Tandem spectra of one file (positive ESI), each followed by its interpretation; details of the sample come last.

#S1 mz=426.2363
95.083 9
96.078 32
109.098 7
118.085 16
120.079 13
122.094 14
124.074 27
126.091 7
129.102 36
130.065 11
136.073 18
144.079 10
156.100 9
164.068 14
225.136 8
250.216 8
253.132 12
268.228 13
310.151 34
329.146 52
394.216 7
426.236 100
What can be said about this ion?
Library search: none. Tentative formulas, best first: C24H32N3O4+ 0.39. By mass alone: 118.085 C5H12NO2+. RT = 7.8 min

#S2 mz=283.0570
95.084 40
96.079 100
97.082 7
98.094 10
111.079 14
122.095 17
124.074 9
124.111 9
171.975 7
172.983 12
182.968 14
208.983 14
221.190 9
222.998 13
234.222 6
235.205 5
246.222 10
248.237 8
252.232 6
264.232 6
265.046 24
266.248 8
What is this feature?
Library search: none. Tentative formulas, best first: C8H15N2O7S+ 0.24. Losses from the precursor: H2O to 265.046. By mass alone: 98.094 C6H12N+. RT = 7.4 min

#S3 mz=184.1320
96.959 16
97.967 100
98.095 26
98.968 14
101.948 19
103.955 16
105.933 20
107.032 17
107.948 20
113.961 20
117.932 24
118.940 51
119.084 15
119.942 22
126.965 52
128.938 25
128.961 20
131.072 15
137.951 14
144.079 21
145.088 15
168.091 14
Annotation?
Ion formula probably C10H18NO2+. Some main peaks are unassigned, so the spectrum may be mixed. RT = 8.0 min

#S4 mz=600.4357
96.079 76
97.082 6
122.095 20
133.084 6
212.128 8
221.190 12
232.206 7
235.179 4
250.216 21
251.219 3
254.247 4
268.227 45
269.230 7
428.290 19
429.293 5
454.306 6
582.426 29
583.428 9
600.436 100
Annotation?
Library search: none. Tentative formulas, best first: C33H63NO6P+ 0.77; C35H58N3O5+ 0.11. The first would be C33H62NO6P as [M+H]+. Under C33H63NO6P+: assigned ions: 582.426 C33H61NO5P+, 454.306 C25H45NO4P+, 428.290 C23H43NO4P+, 268.227 C16H30NO2+, 254.247 C16H32NO+, 250.216 C16H28NO+, 232.206 C16H26N+, 221.190 C15H25O+, 212.128 C11H18NO3+, 122.095 C8H12N+, 96.079 C6H10N+. Losses from the precursor: H2O to 582.426. RT = 9.2 min

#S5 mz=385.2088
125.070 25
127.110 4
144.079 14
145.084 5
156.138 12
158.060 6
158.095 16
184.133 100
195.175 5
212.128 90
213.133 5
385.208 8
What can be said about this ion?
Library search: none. Tentative formulas, best first: C22H29N2O4+ 0.15. By mass alone: 158.095 C11H12N+. RT = 8.4 min

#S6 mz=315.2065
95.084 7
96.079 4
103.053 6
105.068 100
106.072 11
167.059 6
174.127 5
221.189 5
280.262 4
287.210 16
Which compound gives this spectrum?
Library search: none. Tentative formulas, best first: C19H27N2O2+ 0.31. Losses from the precursor: CO to 287.210. RT = 8.7 min

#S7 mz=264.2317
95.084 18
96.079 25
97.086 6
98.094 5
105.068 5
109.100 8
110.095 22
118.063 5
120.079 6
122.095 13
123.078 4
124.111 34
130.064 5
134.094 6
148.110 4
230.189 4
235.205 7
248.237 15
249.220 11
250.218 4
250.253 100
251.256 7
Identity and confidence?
Ion formula probably C17H30NO+. RT = 7.8 min

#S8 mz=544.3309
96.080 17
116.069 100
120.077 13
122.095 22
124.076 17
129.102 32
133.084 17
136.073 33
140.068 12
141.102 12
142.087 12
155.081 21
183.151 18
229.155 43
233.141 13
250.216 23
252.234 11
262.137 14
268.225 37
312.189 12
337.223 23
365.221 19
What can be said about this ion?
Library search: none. No confident formula. By mass alone: 141.102 C7H13N2O+, 116.069 C5H10NO2+. RT = 7.0 min

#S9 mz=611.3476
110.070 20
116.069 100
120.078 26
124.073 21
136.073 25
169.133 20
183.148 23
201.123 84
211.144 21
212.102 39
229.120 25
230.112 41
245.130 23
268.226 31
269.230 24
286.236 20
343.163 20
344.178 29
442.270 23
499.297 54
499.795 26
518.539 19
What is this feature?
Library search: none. No confident formula. By mass alone: 116.069 C5H10NO2+. RT = 6.3 min

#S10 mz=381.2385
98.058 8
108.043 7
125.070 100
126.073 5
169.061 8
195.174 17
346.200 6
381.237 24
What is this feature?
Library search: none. Tentative formulas, best first: C20H33N2O5+ 0.34. RT = 9.4 min

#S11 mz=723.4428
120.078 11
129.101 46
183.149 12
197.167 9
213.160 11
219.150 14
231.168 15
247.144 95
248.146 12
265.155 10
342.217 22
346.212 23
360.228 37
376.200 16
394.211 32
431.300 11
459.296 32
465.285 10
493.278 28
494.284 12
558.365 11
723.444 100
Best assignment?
Ion C39H59N6O7+, likely [M+H]+ of C39H58N6O7; structure open. Confidence 0.78. RT = 7.4 min.
Peaks: 120.078 C8H10N+; 129.101 C6H13N2O+; 183.149 C10H19N2O+; 231.168 C11H23N2O3+; 493.278 C28H37N4O4+; 723.444 C39H59N6O7+ precursor

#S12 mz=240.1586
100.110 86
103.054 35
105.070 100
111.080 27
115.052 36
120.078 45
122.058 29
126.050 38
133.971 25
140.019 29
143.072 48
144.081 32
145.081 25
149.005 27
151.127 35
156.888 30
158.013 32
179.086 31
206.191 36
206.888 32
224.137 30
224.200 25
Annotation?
Ion formula probably C13H22NO3+. This scan alone may not settle the call. Some main peaks are unassigned, so the spectrum may be mixed. RT = 9.5 min

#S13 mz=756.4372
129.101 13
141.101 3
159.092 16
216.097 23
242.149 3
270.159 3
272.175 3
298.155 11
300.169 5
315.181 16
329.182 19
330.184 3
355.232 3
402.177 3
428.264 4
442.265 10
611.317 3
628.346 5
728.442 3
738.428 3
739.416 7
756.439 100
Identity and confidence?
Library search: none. Tentative formulas, best first: C41H62N3O10+ 0.11. Losses from the precursor: H2O to 738.428, CO to 728.442. RT = 6.4 min

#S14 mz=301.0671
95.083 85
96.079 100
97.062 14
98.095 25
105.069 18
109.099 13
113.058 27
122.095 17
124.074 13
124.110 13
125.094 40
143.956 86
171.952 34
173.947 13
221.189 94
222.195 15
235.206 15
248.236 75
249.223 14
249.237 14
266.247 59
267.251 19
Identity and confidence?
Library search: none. No confident formula. By mass alone: 98.095 C6H12N+. RT = 7.7 min

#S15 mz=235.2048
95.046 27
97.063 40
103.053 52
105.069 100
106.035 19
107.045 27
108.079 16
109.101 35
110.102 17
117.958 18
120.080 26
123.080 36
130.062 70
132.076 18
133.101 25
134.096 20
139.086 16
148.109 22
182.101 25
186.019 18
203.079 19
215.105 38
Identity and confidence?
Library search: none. No confident formula. By mass alone: 109.101 C8H13+. RT = 7.9 min

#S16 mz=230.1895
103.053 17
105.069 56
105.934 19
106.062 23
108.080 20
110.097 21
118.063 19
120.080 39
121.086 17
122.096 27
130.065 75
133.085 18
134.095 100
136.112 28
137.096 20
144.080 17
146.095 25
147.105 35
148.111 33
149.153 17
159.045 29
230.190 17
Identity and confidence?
Ion formula probably C16H24N+. Confidence 0.59. RT = 7.1 min.
Peaks: 103.053 C8H7+ (loss of C8H17N); 105.069 C8H9+ (loss of C8H15N); 106.062 C7H8N+ (loss of C9H16); 108.080 C7H10N+ (loss of C9H14); 110.097 C7H12N+ (loss of C9H12); 118.063 C8H8N+ (loss of C8H16); 120.080 C8H10N+ (loss of C8H14); 122.096 C8H12N+ (loss of C8H12); 130.065 C9H8N+ (loss of C7H16); 134.095 C9H12N+ (loss of C7H12); 136.112 C9H14N+ (loss of C7H10); 144.080 C10H10N+ (loss of C6H14); 146.095 C10H12N+ (loss of C6H12); 148.111 C10H14N+ (loss of C6H10); 230.190 C16H24N+ precursor

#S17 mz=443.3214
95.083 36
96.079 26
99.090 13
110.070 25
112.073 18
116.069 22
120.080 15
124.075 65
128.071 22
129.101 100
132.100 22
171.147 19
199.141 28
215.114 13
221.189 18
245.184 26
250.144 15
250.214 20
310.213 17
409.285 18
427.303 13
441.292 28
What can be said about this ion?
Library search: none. No confident formula. By mass alone: 120.080 C8H10N+, 116.069 C5H10NO2+, 99.090 C5H11N2+. Commonly read as 120.080 (phenylalanine immonium), though other structures fit. RT = 6.8 min

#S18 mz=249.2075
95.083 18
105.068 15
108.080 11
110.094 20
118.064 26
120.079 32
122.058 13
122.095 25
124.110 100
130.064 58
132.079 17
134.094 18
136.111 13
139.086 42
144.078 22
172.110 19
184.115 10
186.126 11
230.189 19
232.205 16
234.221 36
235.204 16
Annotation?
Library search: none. No confident formula. RT = 8.3 min

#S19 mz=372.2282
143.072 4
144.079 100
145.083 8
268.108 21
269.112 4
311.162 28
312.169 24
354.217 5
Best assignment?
Ion formula probably C21H30N3O3+. Confidence 0.67. RT = 8.3 min.
Peaks: 144.079 C10H10N+; 311.162 C20H23O3+ (loss of CH7N3); 312.169 C18H22N3O2+ (loss of C3H8O); 354.217 C21H28N3O2+ (loss of H2O)

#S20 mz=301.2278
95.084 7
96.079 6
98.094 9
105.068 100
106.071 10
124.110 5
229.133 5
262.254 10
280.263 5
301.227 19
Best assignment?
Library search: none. Tentative formulas, best first: C19H29N2O+ 0.17. RT = 8.5 min

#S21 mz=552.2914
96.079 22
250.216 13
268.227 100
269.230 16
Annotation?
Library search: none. Tentative formulas, best first: C32H42NO7+ 0.09. RT = 9.6 min

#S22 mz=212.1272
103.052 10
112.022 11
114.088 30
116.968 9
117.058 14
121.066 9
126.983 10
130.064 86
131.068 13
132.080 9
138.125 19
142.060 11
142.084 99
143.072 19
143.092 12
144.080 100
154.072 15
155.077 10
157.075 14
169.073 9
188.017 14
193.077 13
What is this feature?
Ion C11H18NO3+, likely [M+H]+ of C11H17NO3; structure open. Confidence 0.74. RT = 8.4 min.
Peaks: 103.052 C8H7+ (loss of C3H11NO3); 130.064 C9H8N+ (loss of C2H10O3); 132.080 C9H10N+ (loss of C2H8O3); 138.125 C9H16N+ (loss of C2H2O3); 142.084 C7H12NO2+ (loss of C4H6O); 144.080 C10H10N+ (loss of CH8O3)

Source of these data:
Source: Xenorhabdus
Instrument: impact
Preparation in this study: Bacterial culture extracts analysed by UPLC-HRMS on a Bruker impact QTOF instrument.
Study design: UPLC-HRMS screen of 30 entomopathogenic bacterial strains of the genera Xenorhabdus and Photorhabdus. Culture extracts of each strain were measured alongside blanks and medium controls to compare their metabolite profiles.
Title: Xenorhabdus Photorhabdus GoetheUni
